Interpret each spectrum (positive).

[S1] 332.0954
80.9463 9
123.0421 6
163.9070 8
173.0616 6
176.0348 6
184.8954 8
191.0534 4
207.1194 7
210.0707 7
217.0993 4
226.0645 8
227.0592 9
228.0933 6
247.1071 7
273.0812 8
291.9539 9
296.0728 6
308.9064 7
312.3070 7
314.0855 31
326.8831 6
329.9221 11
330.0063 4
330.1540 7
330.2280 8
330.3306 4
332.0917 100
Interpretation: Composition C11H19NNaO9+; not identified further. This scan alone may not settle the call. It comes off at 673 s.

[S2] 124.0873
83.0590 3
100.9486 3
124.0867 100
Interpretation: Composition C6H10N3+; not identified further. This scan alone may not settle the call. It comes off at 679 s.

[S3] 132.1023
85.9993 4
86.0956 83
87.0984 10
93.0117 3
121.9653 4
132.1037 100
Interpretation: By mass alone: 86.0956 C5H12N+. Often a marker: 86.0956 (leucine or isoleucine immonium); isomers are possible. Tentative formulas, best first: C6H14NO2+, score 0.31. It comes off at 686 s.

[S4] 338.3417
81.0697 2 C6H9+
83.0844 2 C6H11+
95.0834 2
97.1022 6 C7H13+
100.0805 2
110.1074 2
111.1176 6 C8H15+
114.0929 5 C6H12NO+
121.1015 3 C9H13+
123.1176 2 C9H15+
128.1075 7 C7H14NO+
139.1134 3 C9H15O+
142.1239 3 C8H16NO+
149.1327 2 C11H17+
151.1515 2
184.1711 2 C11H22NO+
191.1850 2
209.0882 2
212.2065 3
226.2229 2
241.2341 2
254.2776 2
268.2717 2
303.3023 5 C22H39+ (H2O + NH3 lost)
321.3140 13 C22H41O+ (NH3 lost)
322.2973 3
336.1272 2
338.3410 100 precursor
Interpretation: Likely formula C22H43NO ([M+H]+, ion C22H44NO+). (p = 0.89). It comes off at 689 s.

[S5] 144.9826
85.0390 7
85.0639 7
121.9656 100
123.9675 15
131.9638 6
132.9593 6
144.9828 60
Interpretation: Reads as inorganic or metal-containing ion. This scan alone may not settle the call. (p = 0.78). It comes off at 698 s.

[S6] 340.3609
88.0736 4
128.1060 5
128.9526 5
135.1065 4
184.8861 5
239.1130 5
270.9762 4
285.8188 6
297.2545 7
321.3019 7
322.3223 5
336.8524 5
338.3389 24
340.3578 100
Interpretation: Best ion formula, uncertain: C22H46NO+. This scan alone may not settle the call. It comes off at 712 s.

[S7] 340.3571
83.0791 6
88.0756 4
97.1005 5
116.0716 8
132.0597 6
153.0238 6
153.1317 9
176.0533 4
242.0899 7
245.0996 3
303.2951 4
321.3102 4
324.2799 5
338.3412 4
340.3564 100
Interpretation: Best ion formula, uncertain: C22H46NO+. This scan alone may not settle the call. It comes off at 713 s.

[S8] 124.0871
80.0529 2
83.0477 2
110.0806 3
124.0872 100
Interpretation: Composition C6H10N3+; not identified further. This scan alone may not settle the call. It comes off at 716 s.

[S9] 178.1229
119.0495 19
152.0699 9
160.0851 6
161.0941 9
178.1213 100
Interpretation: Composition C11H16NO+; not identified further. It comes off at 730 s.

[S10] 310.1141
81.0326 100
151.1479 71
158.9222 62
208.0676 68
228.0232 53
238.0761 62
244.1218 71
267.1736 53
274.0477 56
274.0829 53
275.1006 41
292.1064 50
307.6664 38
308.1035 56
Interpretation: Composition C11H20NO9+; not identified further. This scan alone may not settle the call. It comes off at 732 s.

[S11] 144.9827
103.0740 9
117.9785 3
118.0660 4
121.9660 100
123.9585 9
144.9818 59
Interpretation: Best ion formula, uncertain: C5H2N2NaS+. This scan alone may not settle the call. Much of the strong signal is not assigned to this ion. It comes off at 734 s.

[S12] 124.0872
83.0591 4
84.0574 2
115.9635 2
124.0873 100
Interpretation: Composition C6H10N3+; not identified further. It comes off at 754 s.

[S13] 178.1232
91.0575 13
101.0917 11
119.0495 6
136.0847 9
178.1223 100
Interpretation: Composition C11H16NO+; not identified further. It comes off at 762 s.

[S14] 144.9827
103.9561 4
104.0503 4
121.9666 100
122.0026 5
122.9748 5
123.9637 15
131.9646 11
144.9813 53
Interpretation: Best ion formula, uncertain: C5H2N2NaS+. This scan alone may not settle the call. Much of the strong signal is not assigned to this ion. It comes off at 763 s.

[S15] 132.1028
86.0965 84 C5H12N+ (CH2O2 lost)
87.8245 4
92.1953 3
108.5241 7
117.5261 10
132.1033 100 precursor
Interpretation: Likely formula C6H13NO2 ([M+H]+, ion C6H14NO2+). Class: Carboxylic acids and derivatives. This scan alone may not settle the call. (p = 0.87). It comes off at 786 s.
Candidates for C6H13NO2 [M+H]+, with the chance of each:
  Isoleucine, CCC(C)C(N)C(=O)O, p=0.27
  Leucine, CC(C)CC(N)C(=O)O, p=0.04
  something else, p=0.69

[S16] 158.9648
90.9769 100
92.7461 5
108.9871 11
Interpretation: Probably not a sample metabolite as such: salt cluster ion, C2H2O4Na3+. (p = 0.97). It comes off at 794 s.

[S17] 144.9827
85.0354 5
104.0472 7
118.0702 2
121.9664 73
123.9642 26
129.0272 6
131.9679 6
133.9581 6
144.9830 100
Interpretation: Composition C5H2N2NaS+; not identified further. This scan alone may not settle the call. It comes off at 798 s.

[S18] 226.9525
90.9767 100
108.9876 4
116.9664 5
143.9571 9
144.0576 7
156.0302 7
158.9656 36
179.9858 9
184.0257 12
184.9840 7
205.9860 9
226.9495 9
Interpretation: Reads as inorganic or metal-containing ion. This scan alone may not settle the call. (p = 0.78). It comes off at 801 s.

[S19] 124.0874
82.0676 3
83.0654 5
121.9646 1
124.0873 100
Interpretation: Composition C6H10N3+; not identified further. This scan alone may not settle the call. It comes off at 803 s.

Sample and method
Organism or sample type: Mus musculus
Instrument: maXis
Study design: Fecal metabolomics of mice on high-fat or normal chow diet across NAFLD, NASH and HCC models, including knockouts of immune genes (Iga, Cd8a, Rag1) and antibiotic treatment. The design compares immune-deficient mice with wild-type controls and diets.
Extract: ethanol-water (9:1)
Treatment: high-fat diet
Time: 11 months
Material: feces
Method: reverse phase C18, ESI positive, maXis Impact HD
Genotype: Iga knockout
Strain: C57Bl/6
Antibiotics: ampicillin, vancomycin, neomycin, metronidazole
Health: NASH, obesity, HCC, no IgA, ABX
Project: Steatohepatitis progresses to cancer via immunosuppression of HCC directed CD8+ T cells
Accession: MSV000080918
